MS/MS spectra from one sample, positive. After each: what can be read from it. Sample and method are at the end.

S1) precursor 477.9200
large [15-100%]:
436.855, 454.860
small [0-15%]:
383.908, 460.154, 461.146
Reads as inorganic or metal-containing ion. A better scan would help confirm this. Confidence 0.78. Elutes at 5.3 min.

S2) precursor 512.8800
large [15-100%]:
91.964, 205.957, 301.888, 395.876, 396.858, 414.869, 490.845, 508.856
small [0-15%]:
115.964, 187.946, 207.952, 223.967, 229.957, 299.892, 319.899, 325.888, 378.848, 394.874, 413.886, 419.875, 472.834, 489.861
Reads as inorganic or metal-containing ion. Confidence 0.80. Elutes at 5.3 min.

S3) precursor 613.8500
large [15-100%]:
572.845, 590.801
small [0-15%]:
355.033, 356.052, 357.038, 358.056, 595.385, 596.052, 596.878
Reads as inorganic or metal-containing ion. A better scan would help confirm this. Confidence 0.76. Elutes at 5.4 min.

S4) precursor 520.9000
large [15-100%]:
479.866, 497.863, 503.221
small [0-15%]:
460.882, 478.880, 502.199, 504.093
Reads as inorganic or metal-containing ion. A better scan would help confirm this. Confidence 0.78. Elutes at 5.4 min.

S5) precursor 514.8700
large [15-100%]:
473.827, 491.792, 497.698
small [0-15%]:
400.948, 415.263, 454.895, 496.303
Reads as inorganic or metal-containing ion. Confidence 0.80. Elutes at 5.4 min.

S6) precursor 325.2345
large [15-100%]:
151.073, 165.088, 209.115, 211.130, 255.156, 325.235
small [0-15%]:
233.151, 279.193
Candidate ion formulas, none certain: C17H34NaO4+ (score 0.19, explains 87%). Elutes at 5.5 min.

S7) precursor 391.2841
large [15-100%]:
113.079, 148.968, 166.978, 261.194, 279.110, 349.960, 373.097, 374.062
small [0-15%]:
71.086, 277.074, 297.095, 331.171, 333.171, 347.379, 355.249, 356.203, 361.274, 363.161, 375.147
Tentative composition C24H39O4+. A better scan would help confirm this. Some main peaks are unassigned, so the spectrum may be mixed. Elutes at 5.6 min.

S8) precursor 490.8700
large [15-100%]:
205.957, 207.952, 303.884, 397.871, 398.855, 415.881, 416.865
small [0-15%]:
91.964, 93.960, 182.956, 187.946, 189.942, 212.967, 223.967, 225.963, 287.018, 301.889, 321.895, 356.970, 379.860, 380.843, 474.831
Reads as inorganic or metal-containing ion. Confidence 0.80. Elutes at 5.7 min.

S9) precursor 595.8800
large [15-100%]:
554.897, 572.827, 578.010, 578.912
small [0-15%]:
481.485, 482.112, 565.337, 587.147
Reads as inorganic or metal-containing ion. A better scan would help confirm this. Confidence 0.78. Elutes at 5.7 min.

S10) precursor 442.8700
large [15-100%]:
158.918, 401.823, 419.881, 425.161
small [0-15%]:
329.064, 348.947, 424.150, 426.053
Reads as inorganic or metal-containing ion. A better scan would help confirm this. Confidence 0.77. Elutes at 5.8 min.

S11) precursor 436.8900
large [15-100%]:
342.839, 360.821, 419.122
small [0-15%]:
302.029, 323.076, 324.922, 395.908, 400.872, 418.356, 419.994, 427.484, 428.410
Reads as inorganic or metal-containing ion. A better scan would help confirm this. Confidence 0.78. Elutes at 5.8 min.

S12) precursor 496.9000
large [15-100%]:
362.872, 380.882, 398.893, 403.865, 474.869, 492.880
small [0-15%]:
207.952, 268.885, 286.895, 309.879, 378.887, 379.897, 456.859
Reads as inorganic or metal-containing ion. Confidence 0.80. Elutes at 5.8 min.

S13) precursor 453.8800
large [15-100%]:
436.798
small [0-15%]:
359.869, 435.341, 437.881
Reads as inorganic or metal-containing ion. A better scan would help confirm this. Confidence 0.78. Elutes at 5.9 min.

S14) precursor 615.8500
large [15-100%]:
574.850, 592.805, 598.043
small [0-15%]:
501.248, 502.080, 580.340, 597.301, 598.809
Reads as inorganic or metal-containing ion. A better scan would help confirm this. Confidence 0.78. Elutes at 6.0 min.

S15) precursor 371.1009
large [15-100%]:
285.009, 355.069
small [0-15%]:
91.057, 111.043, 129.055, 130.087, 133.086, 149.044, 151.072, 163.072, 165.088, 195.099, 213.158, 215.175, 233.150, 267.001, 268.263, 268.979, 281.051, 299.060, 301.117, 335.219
Reads as siloxane background ion. A better scan would help confirm this. Confidence 0.93. Elutes at 6.0 min.

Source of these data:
Source: Homo sapiens
Mass spectrometer: LTQ Orbitrap Velos
Preparation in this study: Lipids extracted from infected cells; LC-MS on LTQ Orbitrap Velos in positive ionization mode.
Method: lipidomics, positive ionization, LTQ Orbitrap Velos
Material: cells
Time: 0 h post-infection
Dose: MOI 5
Strain: 2B4
Treatment: icSARS-CoV delta ORF6 mutant infection
Dataset: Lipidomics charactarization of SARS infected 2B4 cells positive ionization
